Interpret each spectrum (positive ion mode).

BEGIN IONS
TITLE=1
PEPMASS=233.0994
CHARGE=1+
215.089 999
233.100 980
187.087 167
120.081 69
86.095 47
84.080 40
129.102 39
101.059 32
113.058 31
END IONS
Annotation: Ion formula probably C8H18NaO6+. This ion alone may not settle the call. (p = 0.64). Observed at 1.6 min.
Assigned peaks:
215.089 = C8H16NaO5+
233.100 = C8H18NaO6+ precursor

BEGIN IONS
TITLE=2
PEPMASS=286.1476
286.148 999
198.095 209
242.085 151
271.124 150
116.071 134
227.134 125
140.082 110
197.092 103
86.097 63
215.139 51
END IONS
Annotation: Composition C13H21N2O5+; not identified further. What was isolated is the M+1 isotope of that ion. Observed at 1.6 min.

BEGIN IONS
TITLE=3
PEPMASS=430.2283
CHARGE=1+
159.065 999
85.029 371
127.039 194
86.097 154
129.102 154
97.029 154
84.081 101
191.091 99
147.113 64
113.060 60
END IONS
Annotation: Ion formula probably C17H36NO11+. (p = 0.83). Observed at 1.8 min.
Assigned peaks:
85.029 = C4H5O2+
97.029 = C5H5O2+
113.060 = C6H9O2+
127.039 = C6H7O3+
159.065 = C7H11O4+
191.091 = C8H15O5+

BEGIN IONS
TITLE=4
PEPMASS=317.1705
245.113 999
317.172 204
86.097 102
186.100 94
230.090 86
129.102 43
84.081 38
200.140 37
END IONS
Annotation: Ion C14H25N2O6+, likely [M+H]+ of C14H24N2O6; structure open. Likely class: Carboxylic acids and derivatives. (p = 0.71). Observed at 1.8 min.
Assigned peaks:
86.097 = C5H12N+
129.102 = C6H13N2O+
245.113 = C10H17N2O5+
317.172 = C14H25N2O6+ precursor

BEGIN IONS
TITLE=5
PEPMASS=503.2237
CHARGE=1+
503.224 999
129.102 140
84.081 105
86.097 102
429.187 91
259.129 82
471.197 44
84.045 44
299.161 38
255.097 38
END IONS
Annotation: Low-mass fragments fit 129.102 C6H13N2O+, 86.097 C5H12N+, 84.081 C5H10N+, 84.045 C4H6NO+. Candidate ion formulas, none certain: C22H35N2O11+ (score 0.33, explains 97%). Observed at 1.9 min.

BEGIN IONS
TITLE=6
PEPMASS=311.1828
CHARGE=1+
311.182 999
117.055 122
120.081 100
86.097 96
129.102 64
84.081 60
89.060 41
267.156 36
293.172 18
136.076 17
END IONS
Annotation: Losses from the precursor: H2O to 293.172. Candidate ion formulas, none certain: C13H23N6O3+ (score 0.57, explains 94%). Under C13H23N6O3+: peaks explained: 293.172 C13H21N6O2+, 267.156 C11H19N6O2+, 136.076 C8H10NO+, 129.102 C6H13N2O+, 120.081 C8H10N+, 117.055 C5H9O3+, 86.097 C5H12N+, 84.081 C5H10N+. Observed at 3.6 min.

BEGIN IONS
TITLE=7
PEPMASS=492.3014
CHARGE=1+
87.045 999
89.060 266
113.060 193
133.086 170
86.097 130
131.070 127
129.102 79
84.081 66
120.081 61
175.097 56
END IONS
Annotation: [M+NH4]+ of C20H42O12; a weak lead is OCCOCCOCCOCCOCCOOCCOCCOCCOCCOCCO or something close to it. Likely class: Organooxygen compounds. (p = 0.52). Observed at 3.7 min.
Structure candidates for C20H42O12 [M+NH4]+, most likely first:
OCCOCCOCCOCCOCCOOCCOCCOCCOCCOCCO 20%
none of these 80%
Assigned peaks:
87.045 = C4H7O2+
89.060 = C4H9O2+
113.060 = C6H9O2+
131.070 = C6H11O3+
175.097 = C8H15O4+

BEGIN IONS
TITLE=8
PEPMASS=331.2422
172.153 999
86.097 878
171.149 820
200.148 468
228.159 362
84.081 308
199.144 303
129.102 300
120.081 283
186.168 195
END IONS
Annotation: Low-mass fragments fit 171.149 C9H19N2O+, 129.102 C6H13N2O+, 120.081 C8H10N+, 86.097 C5H12N+, 84.081 C5H10N+. Observed at 3.8 min.

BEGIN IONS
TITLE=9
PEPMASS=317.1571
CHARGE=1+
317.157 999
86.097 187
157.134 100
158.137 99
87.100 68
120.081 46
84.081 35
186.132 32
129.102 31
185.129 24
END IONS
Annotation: Low-mass fragments fit 157.134 C8H17N2O+, 129.102 C6H13N2O+, 120.081 C8H10N+, 86.097 C5H12N+, 84.081 C5H10N+. Observed at 3.9 min.

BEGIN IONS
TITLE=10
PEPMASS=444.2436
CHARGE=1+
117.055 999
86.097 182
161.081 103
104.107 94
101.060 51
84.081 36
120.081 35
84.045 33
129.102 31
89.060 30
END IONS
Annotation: Ion C18H38NO11+, likely [M+NH4]+ of C18H34O11; structure open. Likely class: Carboxylic acids and derivatives. (p = 0.75). Observed at 5.2 min.
Structure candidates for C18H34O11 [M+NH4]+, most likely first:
COC(=O)COCCOCCOCCOCCOCCOCCOCC(=O)OC 45%
O=C(O)CCOCCOCCOCCOCCOCCOCCOCCC(=O)O 16%
none of these 39%
Assigned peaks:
101.060 = C5H9O2+
117.055 = C5H9O3+
161.081 = C7H13O4+

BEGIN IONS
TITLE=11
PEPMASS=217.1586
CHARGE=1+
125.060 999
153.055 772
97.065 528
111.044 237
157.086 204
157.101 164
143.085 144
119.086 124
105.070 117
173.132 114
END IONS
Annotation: Composition C15H21O+; not identified further. Much of the strong signal is not assigned to this ion. Observed at 5.2 min.

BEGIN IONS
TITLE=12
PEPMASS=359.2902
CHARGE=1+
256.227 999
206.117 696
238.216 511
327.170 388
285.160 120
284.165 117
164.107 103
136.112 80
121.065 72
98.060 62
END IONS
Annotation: Low-mass fragments fit 136.112 C9H14N+, 121.065 C8H9O+, 98.060 C5H8NO+. Candidate ion formulas, none certain: C19H39N2O4+ (score 0.40, explains 70%). Observed at 6.5 min.

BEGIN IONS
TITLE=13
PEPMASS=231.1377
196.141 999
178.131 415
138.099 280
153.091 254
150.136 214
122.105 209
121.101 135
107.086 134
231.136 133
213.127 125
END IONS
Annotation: Ion formula probably C15H19O2+. Much of the strong signal is not assigned to this ion. Observed at 6.6 min.

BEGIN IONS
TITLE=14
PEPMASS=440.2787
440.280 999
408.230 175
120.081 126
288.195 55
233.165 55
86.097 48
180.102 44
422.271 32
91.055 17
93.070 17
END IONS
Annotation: Low-mass fragments fit 120.081 C8H10N+, 93.070 C7H9+, 91.055 C7H7+, 86.097 C5H12N+. Observed at 7.0 min.

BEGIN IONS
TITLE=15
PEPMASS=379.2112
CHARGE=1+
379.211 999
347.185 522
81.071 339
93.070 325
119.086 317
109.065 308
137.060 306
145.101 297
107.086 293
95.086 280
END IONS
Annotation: Ion C21H31O6+, likely [M+H]+ of C21H30O6; structure open. (p = 0.72). Observed at 7.6 min.
Assigned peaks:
81.071 = C6H9+
93.070 = C7H9+
95.086 = C7H11+
107.086 = C8H11+
109.065 = C7H9O+
119.086 = C9H11+
137.060 = C8H9O2+
347.185 = C20H27O5+
379.211 = C21H31O6+ precursor

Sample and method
Source given for the study: environmental samples
Instrument: Q Exactive
Material: seawater dissolved organic matter
Method: IODA acquisition, positive mode
Project: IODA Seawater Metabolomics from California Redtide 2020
